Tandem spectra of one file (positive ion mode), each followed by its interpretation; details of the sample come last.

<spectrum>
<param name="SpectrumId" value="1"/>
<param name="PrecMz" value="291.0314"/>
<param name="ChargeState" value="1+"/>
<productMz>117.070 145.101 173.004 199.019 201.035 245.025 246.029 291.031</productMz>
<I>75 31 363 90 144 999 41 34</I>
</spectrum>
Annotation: Losses from the precursor: CH2O2 to 245.025. Small ions: 117.070 C9H9+. tR 1594 s.

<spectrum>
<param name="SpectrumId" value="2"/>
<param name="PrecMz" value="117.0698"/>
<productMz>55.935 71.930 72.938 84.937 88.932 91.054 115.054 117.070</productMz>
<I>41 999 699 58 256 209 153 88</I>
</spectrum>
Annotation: The ion is C9H9+. May be an in-source fragment. Much of the strong signal is not assigned to this ion. tR 1598 s.

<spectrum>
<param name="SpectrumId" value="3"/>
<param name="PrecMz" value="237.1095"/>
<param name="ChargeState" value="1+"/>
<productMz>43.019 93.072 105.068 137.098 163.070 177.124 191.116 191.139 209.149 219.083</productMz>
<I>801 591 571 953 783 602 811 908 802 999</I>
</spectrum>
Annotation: Not annotated. tR 1603 s.

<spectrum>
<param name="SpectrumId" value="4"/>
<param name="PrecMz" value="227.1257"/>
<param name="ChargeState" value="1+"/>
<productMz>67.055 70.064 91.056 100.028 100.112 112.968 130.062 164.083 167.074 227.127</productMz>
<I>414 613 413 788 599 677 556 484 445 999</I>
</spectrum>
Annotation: Unassigned. tR 1641 s.

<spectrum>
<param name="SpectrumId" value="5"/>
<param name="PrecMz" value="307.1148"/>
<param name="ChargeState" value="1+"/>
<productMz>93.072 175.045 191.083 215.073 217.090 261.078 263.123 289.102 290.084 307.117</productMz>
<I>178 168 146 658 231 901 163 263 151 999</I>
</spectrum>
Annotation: Unknown. tR 1611 s.

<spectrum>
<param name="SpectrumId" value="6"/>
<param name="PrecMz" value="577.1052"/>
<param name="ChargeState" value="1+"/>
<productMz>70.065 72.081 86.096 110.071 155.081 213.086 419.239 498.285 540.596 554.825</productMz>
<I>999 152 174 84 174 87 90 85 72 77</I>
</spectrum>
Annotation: Small ions: 155.081 C7H11N2O2+, 86.096 C5H12N+, 70.065 C4H8N+. Formula candidates: C15H27N6O14P2+ 0.15; C23H21N4O14+ 0.13. tR 1586 s.

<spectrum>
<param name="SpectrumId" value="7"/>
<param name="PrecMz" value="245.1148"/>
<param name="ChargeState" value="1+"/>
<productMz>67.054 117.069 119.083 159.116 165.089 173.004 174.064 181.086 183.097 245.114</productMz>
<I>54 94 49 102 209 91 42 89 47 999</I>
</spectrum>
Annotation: Best ion formula, uncertain: C13H18NaO3+. tR 1582 s.

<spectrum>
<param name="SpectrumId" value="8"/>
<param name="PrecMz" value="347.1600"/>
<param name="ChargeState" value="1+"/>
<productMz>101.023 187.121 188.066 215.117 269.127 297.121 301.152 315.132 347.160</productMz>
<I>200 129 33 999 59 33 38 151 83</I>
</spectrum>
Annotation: Losses from the precursor: CH4O to 315.132, C5H8O4 to 215.117. C18H23N2O5+; most likely C18H22N2O5 as [M+H]+. No structure assigned. (p = 0.88). tR 1621 s.

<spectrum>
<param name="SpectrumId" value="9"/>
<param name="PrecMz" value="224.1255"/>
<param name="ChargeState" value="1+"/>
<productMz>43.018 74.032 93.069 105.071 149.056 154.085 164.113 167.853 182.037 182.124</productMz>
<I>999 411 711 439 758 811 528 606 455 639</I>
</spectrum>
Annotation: Small ions: 93.069 C7H9+, 43.018 C2H3O+. tR 1573 s.

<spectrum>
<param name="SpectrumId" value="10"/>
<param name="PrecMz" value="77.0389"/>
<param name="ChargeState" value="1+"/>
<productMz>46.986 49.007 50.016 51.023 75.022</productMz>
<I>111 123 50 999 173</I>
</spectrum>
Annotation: Losses from the precursor: C2H4 to 49.007. Best ion formula, uncertain: C6H5+. (p = 0.81). tR 1648 s.

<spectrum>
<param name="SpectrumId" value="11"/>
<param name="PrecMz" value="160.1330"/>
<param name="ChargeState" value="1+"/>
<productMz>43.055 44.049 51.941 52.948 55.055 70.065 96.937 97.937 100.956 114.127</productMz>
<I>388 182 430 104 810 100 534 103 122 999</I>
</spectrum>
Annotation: Losses from the precursor: CH2O2 to 114.127. Best ion formula, uncertain: C8H18NO2+. This spectrum alone may not be enough to confirm it. (p = 0.76). tR 1575 s.

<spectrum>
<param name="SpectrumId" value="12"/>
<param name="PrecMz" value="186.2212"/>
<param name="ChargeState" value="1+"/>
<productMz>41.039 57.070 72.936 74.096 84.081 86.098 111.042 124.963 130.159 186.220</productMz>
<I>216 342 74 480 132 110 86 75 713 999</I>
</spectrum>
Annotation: Losses from the precursor: C4H8 to 130.159. Best ion formula, uncertain: C12H28N+. This spectrum alone may not be enough to confirm it. (p = 0.84). tR 1654 s.

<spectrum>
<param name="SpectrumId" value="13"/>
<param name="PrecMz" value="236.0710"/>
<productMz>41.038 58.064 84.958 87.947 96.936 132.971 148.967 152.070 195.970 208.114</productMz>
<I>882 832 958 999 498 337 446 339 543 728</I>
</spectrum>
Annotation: Small ions: 58.064 C3H8N+, 41.038 C3H5+. tR 1644 s.

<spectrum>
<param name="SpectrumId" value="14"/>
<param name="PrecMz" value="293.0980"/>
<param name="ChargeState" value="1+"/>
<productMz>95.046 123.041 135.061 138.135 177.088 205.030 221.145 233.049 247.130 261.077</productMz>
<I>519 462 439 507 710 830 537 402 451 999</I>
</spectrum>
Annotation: Not annotated. tR 1576 s.

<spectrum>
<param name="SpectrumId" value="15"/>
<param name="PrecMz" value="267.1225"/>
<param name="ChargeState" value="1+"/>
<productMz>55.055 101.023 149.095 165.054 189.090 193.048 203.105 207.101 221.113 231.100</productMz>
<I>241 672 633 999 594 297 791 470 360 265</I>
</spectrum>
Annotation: Losses from the precursor: 2 H2O to 231.100, C2H4O2 to 207.101, CH2O2 + H2O to 203.105. Best ion formula, uncertain: C14H19O5+. (p = 0.79). tR 1611 s.

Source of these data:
Organism: Homo sapiens
Mass spectrometer: 6545 Q-TOF LC/MS
Project: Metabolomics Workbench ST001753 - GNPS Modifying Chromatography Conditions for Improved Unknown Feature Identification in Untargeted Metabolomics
